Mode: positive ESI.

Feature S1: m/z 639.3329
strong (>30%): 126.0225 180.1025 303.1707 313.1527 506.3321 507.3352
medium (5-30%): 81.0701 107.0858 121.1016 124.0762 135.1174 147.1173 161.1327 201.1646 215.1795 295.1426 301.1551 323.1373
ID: Ion C29H55N2O9S2+, likely [M+NH4]+ of C29H51NO9S2; structure open. RT = 4.2 min.
Annotated peaks: 506.3321 C25H48NO9+ loss of C4H7NS2; 303.1707 C17H23N2O3+; 301.1551 C17H21N2O3+; 215.1795 C16H23+; 201.1646 C15H21+; 180.1025 C10H14NO2+; 161.1327 C12H17+; 147.1173 C11H15+; 135.1174 C10H15+; 126.0225 C2H8NO3S+; 124.0762 C7H10NO+; 121.1016 C9H13+; 107.0858 C8H11+; 81.0701 C6H9+

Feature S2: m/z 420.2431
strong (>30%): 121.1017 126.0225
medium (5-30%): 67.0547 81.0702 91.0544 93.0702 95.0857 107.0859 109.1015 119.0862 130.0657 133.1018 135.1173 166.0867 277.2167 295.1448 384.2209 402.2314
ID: Ion C20H38NO6S+, likely [M+H]+ of C20H37NO6S; structure open. RT = 4.3 min.
Annotated peaks: 402.2314 C20H36NO5S+ loss of H2O; 384.2209 C20H34NO4S+ loss of 2 H2O; 277.2167 C18H29O2+ loss of C2H9NO4S; 166.0867 C9H12NO2+; 135.1173 C10H15+; 133.1018 C10H13+; 130.0657 C9H8N+; 126.0225 C2H8NO3S+; 121.1017 C9H13+; 119.0862 C9H11+; 109.1015 C8H13+; 107.0859 C8H11+; 95.0857 C7H11+; 93.0702 C7H9+; 91.0544 C7H7+; 81.0702 C6H9+; 67.0547 C5H7+

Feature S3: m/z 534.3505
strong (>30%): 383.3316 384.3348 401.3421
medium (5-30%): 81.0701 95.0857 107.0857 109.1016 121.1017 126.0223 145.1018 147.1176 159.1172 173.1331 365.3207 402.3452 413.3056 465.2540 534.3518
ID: By mass alone: 173.1331 C13H17+, 159.1172 C12H15+, 147.1176 C11H15+, 145.1018 C11H13+, 121.1017 C9H13+, 109.1016 C8H13+, 107.0857 C8H11+, 95.0857 C7H11+, 81.0701 C6H9+. RT = 4.4 min

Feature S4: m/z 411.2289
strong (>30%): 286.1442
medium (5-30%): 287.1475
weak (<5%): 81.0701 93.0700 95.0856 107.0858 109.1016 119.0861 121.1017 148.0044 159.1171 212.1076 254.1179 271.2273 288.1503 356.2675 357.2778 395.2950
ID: Tentative formulas, best first: C24H31N2O4+ (score 0.26, explains 68%). RT = 4.5 min

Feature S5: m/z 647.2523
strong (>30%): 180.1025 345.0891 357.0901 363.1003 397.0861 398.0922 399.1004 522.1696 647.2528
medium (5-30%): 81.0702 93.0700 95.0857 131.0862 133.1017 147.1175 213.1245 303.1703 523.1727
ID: Tentative formulas, best first: C40H36N2NaO5+ (score 0.20, explains 100%). By mass alone: 147.1175 C11H15+, 133.1017 C10H13+, 131.0862 C10H11+, 95.0857 C7H11+, 93.0700 C7H9+, 81.0702 C6H9+. RT = 4.5 min

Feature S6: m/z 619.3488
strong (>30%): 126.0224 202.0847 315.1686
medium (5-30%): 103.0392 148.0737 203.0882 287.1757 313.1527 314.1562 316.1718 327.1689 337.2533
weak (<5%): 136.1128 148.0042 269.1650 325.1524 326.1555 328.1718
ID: [M+Na]+ of C33H48N4O6, probably Stercobilinogen, CCC1C(=O)NC(Cc2[nH]c(Cc3[nH]c(CC4NC(=O)C(C)C4CC)c(C)c3CCC(=O)O)c(CCC(=O)O)c2C)C1C. RT = 4.5 min.
Candidates for C33H48N4O6 [M+Na]+, with the chance of each: 74% Stercobilinogen, CCC1C(=O)NC(Cc2[nH]c(Cc3[nH]c(CC4NC(=O)C(C)C4CC)c(C)c3CCC(=O)O)c(CCC(=O)O)c2C)C1C; 26% something else
Annotated peaks: 337.2533 C24H33O+; 327.1689 C17H24N2NaO3+; 326.1555 C23H20NO+; 314.1562 C22H20NO+; 287.1757 C17H23N2O2+; 269.1650 C17H21N2O+; 202.0847 C10H13NNaO2+; 148.0737 C7H11NNaO+; 103.0392 C4H7O3+

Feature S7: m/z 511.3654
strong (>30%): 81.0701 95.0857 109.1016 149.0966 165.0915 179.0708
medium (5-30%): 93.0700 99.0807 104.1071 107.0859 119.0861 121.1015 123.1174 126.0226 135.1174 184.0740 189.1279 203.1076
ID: Ion C29H51O7+, likely [M+H]+ of C29H50O7; structure open. RT = 4.6 min.
Candidates for C29H50O7 [M+H]+, with the chance of each: 12% CC1=C(C)C(=O)C(CCC(C)(O)CCCC(C)(O)CCCC(C)(O)CCC(O)C(C)(C)O)=C(C)C1=O (in silico); 88% something else
Annotated peaks: 203.1076 C13H15O2+; 189.1279 C13H17O+; 184.0740 C9H12O4+•; 179.0708 C10H11O3+; 165.0915 C10H13O2+; 149.0966 C10H13O+; 135.1174 C10H15+; 123.1174 C9H15+; 121.1015 C9H13+; 119.0861 C9H11+; 109.1016 C8H13+; 107.0859 C8H11+; 99.0807 C6H11O+; 95.0857 C7H11+; 93.0700 C7H9+; 81.0701 C6H9+

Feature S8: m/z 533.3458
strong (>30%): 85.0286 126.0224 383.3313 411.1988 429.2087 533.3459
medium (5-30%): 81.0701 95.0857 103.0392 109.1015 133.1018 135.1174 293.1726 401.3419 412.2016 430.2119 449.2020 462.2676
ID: Ion C29H50NaO7+, likely [M+Na]+ of C29H50O7; structure open. This ion alone may not settle the call. RT = 4.6 min.
Annotated peaks: 533.3459 C29H50NaO7+ precursor; 383.3313 C27H43O+ loss of C2H7NaO6; 293.1726 C15H26NaO4+; 135.1174 C10H15+; 133.1018 C10H13+; 109.1015 C8H13+; 103.0392 C4H7O3+; 95.0857 C7H11+; 85.0286 C4H5O2+; 81.0701 C6H9+

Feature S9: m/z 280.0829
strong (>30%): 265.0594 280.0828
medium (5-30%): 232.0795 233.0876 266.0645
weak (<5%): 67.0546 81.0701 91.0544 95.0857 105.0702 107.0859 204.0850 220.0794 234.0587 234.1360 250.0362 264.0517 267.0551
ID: Tentative formulas, best first: C14H18NOS2+ (score 0.43, explains 75%); C13H14NO6+ (score 0.08, explains 55%). RT = 4.9 min

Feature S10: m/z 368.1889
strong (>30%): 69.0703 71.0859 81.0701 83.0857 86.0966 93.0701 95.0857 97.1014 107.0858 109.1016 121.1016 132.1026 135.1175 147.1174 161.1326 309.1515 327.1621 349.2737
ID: Tentative formulas, best first: C19H30NO4S+ (score 0.86, explains 95%). If right, neutral C19H29NO4S, [M+H]+. Under C19H30NO4S+: peaks explained: 327.1621 C17H27O4S+, 309.1515 C17H25O3S+, 161.1326 C12H17+, 147.1174 C11H15+, 135.1175 C10H15+, 132.1026 C6H14NO2+, 121.1016 C9H13+, 109.1016 C8H13+, 107.0858 C8H11+, 97.1014 C7H13+, 95.0857 C7H11+, 93.0701 C7H9+, 86.0966 C5H12N+, 83.0857 C6H11+, 81.0701 C6H9+, 71.0859 C5H11+, 69.0703 C5H9+. RT = 5.2 min

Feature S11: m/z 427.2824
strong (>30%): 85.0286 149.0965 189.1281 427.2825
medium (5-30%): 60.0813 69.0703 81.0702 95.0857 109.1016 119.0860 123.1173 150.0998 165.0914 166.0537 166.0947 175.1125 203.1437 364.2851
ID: Likely methyl (3alpha)-3-hydroxy-12-oxocholan-24-oate, COC(=O)CCC(C)C1CCC2C3CCC4CC(O)CCC4(C)C3CC(=O)C12C or a close isomer (C25H40O4, [M+Na]+). Class: Steroids and steroid derivatives. This ion alone may not settle the call. RT = 5.2 min.
Annotated peaks: 427.2825 C25H40NaO4+ precursor; 203.1437 C14H19O+; 189.1281 C13H17O+; 175.1125 C12H15O+; 165.0914 C10H13O2+; 149.0965 C10H13O+; 123.1173 C9H15+; 119.0860 C9H11+; 109.1016 C8H13+; 95.0857 C7H11+; 85.0286 C4H5O2+; 81.0702 C6H9+; 69.0703 C5H9+

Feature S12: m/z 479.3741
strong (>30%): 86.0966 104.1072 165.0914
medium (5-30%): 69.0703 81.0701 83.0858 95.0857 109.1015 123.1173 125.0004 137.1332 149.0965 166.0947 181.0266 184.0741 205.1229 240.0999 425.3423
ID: By mass alone: 149.0965 C10H13O+, 137.1332 C10H17+, 123.1173 C9H15+, 109.1015 C8H13+, 104.1072 C5H14NO+, 95.0857 C7H11+, 86.0966 C5H12N+, 83.0858 C6H11+, 81.0701 C6H9+, 69.0703 C5H9+. RT = 5.2 min

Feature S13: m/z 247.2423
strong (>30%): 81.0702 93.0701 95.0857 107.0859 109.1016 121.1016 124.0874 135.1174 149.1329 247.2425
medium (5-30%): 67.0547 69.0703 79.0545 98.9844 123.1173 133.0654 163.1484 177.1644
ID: Composition C18H31+; not identified further. RT = 5.4 min.
Annotated peaks: 247.2425 C18H31+ precursor; 177.1644 C13H21+ loss of C5H10; 163.1484 C12H19+ loss of C6H12; 149.1329 C11H17+ loss of C7H14; 135.1174 C10H15+ loss of C8H16; 123.1173 C9H15+ loss of C9H16; 121.1016 C9H13+ loss of C9H18; 109.1016 C8H13+ loss of C10H18; 107.0859 C8H11+ loss of C10H20; 95.0857 C7H11+ loss of C11H20; 93.0701 C7H9+ loss of C11H22; 81.0702 C6H9+ loss of C12H22; 79.0545 C6H7+ loss of C12H24; 69.0703 C5H9+ loss of C13H22; 67.0547 C5H7+ loss of C13H24

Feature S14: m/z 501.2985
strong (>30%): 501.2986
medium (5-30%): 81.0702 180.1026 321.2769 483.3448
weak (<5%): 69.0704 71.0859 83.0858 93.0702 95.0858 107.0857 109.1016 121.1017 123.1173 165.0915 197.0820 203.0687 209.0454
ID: By mass alone: 123.1173 C9H15+, 121.1017 C9H13+, 109.1016 C8H13+, 107.0857 C8H11+, 95.0858 C7H11+, 93.0702 C7H9+, 83.0858 C6H11+, 81.0702 C6H9+, 71.0859 C5H11+, 69.0704 C5H9+. RT = 5.6 min

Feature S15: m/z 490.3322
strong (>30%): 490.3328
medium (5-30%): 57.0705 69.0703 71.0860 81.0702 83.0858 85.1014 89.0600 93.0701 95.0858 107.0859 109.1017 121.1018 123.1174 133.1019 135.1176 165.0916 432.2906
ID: By mass alone: 135.1176 C10H15+, 133.1019 C10H13+, 123.1174 C9H15+, 121.1018 C9H13+, 109.1017 C8H13+, 107.0859 C8H11+, 95.0858 C7H11+, 93.0701 C7H9+, 89.0600 C4H9O2+, 85.1014 C6H13+, 83.0858 C6H11+, 81.0702 C6H9+, 71.0860 C5H11+, 69.0703 C5H9+, 57.0705 C4H9+. RT = 5.7 min

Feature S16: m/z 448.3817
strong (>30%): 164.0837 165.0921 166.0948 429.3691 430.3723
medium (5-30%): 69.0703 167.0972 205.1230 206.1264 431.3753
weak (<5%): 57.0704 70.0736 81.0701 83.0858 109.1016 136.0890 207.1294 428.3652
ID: Neutral losses: H2O to 430.3723. By mass alone: 165.0921 C10H13O2+, 69.0703 C5H9+. RT = 5.9 min

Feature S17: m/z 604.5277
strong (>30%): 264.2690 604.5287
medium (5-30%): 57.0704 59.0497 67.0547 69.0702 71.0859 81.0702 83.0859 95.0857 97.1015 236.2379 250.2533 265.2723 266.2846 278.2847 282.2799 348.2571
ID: By mass alone: 97.1015 C7H13+, 95.0857 C7H11+, 83.0859 C6H11+, 81.0702 C6H9+, 71.0859 C5H11+, 69.0702 C5H9+, 67.0547 C5H7+, 59.0497 C3H7O+, 57.0704 C4H9+. RT = 6.4 min

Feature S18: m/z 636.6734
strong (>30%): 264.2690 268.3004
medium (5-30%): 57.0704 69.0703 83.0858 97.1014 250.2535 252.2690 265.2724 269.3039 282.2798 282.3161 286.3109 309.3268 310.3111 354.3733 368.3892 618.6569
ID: By mass alone: 97.1014 C7H13+, 83.0858 C6H11+, 69.0703 C5H9+, 57.0704 C4H9+. RT = 6.4 min

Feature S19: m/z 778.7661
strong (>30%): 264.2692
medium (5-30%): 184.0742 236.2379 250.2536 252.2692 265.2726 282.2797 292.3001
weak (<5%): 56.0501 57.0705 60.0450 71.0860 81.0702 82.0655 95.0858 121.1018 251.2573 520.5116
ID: Tentative composition C50H100NO4+. RT = 6.7 min.
Annotated peaks: 292.3001 C20H38N+; 282.2797 C18H36NO+; 264.2692 C18H34N+; 252.2692 C17H34N+; 250.2536 C17H32N+; 236.2379 C16H30N+; 82.0655 C5H8N+

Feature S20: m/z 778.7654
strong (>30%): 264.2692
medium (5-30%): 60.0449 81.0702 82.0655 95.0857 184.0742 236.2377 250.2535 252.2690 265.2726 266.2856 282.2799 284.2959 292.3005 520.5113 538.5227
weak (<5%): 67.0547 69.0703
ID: Tentative composition C50H100NO4+. RT = 7.1 min.
Annotated peaks: 538.5227 C34H68NO3+; 520.5113 C34H66NO2+; 292.3005 C20H38N+; 284.2959 C18H38NO+; 282.2799 C18H36NO+; 266.2856 C18H36N+; 264.2692 C18H34N+; 252.2690 C17H34N+; 250.2535 C17H32N+; 236.2377 C16H30N+; 95.0857 C7H11+; 82.0655 C5H8N+; 81.0702 C6H9+; 69.0703 C5H9+; 67.0547 C5H7+; 60.0449 C2H6NO+

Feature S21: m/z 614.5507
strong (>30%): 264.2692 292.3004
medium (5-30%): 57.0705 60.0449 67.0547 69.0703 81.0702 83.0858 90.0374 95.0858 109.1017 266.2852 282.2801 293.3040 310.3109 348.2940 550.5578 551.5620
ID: Tentative formulas, best first: C40H72NO3+ (score 0.74, explains 82%). Under C40H72NO3+: fragment formulas: 310.3109 C20H40NO+, 292.3004 C20H38N+, 282.2801 C18H36NO+, 266.2852 C18H36N+, 264.2692 C18H34N+, 109.1017 C8H13+, 95.0858 C7H11+, 83.0858 C6H11+, 81.0702 C6H9+, 69.0703 C5H9+, 67.0547 C5H7+, 60.0449 C2H6NO+, 57.0705 C4H9+. RT = 7.4 min

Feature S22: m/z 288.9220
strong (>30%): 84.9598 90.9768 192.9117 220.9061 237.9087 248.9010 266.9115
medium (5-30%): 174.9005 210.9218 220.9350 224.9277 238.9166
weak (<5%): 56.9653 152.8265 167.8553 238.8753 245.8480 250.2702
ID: Reads as inorganic or metal-containing ion. RT = 9.0 min

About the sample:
Organism or sample type: Mus musculus
Mass spectrometer: Q Exactive
Material: feces
Dataset: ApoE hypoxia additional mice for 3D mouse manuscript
